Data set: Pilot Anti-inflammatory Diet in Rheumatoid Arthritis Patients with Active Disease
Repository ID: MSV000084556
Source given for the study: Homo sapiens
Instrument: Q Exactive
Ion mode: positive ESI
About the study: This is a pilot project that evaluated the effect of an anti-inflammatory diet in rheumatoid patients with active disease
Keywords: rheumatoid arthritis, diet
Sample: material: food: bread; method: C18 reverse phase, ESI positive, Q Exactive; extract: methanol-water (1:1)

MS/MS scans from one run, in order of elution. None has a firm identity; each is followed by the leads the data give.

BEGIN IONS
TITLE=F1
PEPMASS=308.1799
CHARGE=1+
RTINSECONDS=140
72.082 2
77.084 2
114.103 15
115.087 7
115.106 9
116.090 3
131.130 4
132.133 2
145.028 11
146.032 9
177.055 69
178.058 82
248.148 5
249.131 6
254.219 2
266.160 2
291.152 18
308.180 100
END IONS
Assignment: Fragments with one fitting formula: 131.130 C5H15N4+, 115.087 C5H11N2O+, 114.103 C5H12N3+. No confident formula. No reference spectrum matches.

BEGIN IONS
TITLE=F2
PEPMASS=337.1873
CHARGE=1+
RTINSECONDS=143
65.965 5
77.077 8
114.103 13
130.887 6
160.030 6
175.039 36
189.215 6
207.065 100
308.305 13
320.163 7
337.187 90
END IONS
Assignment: Fragment formulas: 207.065 C11H11O4+, 175.039 C10H7O3+. Likely Sinapoylagmatine, COc1cc(C=CC(=O)NCCCCN=C(N)N)cc(OC)c1O or a close isomer (C16H24N4O4, [M+H]+). Estimated probability 0.84.
Structure candidates for C16H24N4O4 [M+H]+, most likely first: Sinapoylagmatine, COc1cc(C=CC(=O)NCCCCN=C(N)N)cc(OC)c1O: 49%; something else: 51%

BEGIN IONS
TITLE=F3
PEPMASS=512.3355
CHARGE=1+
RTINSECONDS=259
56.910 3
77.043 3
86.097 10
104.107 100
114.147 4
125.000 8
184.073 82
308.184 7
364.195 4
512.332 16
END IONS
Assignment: Peaks explained: 184.073 C5H15NO4P+, 104.107 C5H14NO+, 86.097 C5H12N+. A weak lead: LPC 16:0;O, C24H50NO8P, [M+H]+. Estimated probability 0.98.

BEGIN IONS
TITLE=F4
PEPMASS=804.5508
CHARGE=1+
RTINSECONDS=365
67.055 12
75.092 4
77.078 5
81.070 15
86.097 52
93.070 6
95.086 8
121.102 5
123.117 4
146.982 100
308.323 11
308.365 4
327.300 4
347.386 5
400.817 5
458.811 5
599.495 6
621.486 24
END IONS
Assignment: Fragment formulas: 146.982 C2H5NaO4P+, 95.086 C7H11+, 93.070 C7H9+, 86.097 C5H12N+, 81.070 C6H9+, 67.055 C5H7+. A weak lead: PC 36:4, C44H80NO8P, [M+Na]+. Estimated probability 0.57.

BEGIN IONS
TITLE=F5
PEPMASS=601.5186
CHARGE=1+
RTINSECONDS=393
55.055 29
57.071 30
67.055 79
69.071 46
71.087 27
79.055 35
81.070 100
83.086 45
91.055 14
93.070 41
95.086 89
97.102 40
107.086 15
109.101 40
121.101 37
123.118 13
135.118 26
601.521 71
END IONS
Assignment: Peaks explained: 95.086 C7H11+, 81.070 C6H9+, 67.055 C5H7+. Likely formula C39H70O5 ([M+H-H2O]+, ion C39H69O4+). Estimated probability 0.90.

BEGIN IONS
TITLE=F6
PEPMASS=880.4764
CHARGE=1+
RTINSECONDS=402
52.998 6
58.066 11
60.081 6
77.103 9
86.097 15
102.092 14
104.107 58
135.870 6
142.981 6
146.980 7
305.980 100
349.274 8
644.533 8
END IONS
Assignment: Fragments with one fitting formula: 104.107 C5H14NO+, 102.092 C5H12NO+, 86.097 C5H12N+. Often a marker: 104.107 (choline), 86.097 (leucine or isoleucine immonium); isomers are possible. No confident formula. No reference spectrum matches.

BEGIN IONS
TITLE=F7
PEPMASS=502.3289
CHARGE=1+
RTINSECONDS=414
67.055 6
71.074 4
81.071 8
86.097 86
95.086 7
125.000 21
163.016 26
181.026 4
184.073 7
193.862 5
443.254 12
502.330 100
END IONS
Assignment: Likely formula C26H48NO6P ([M+H]+, ion C26H49NO6P+). Estimated probability 0.72.

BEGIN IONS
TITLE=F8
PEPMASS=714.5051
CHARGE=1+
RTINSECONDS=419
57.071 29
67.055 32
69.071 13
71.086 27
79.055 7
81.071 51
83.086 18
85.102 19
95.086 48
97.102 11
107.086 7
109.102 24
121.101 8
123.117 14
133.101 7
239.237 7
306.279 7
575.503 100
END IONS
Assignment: Peaks explained: 575.503 C37H67O4+, 95.086 C7H11+, 81.071 C6H9+, 67.055 C5H7+. Tentative composition C39H73NO8P+. Estimated probability 0.68.

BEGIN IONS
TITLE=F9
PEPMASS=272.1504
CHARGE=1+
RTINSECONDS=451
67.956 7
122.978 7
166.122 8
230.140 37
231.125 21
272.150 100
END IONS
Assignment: Mass differences fit C2H2O to 230.140. Tentative composition C14H18N5O+. This scan alone may not settle the call. Estimated probability 0.67.

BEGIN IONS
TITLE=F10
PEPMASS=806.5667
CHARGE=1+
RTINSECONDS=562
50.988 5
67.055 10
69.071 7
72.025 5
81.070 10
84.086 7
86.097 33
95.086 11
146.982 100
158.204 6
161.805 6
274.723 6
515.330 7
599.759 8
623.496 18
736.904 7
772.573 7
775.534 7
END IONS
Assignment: Main product ions: 146.982 C2H5NaO4P+, 95.086 C7H11+, 86.097 C5H12N+. Likely formula C44H82NO8P ([M+Na]+, ion C44H82NNaO8P+). Class: Glycerophospholipids. Estimated probability 0.77.
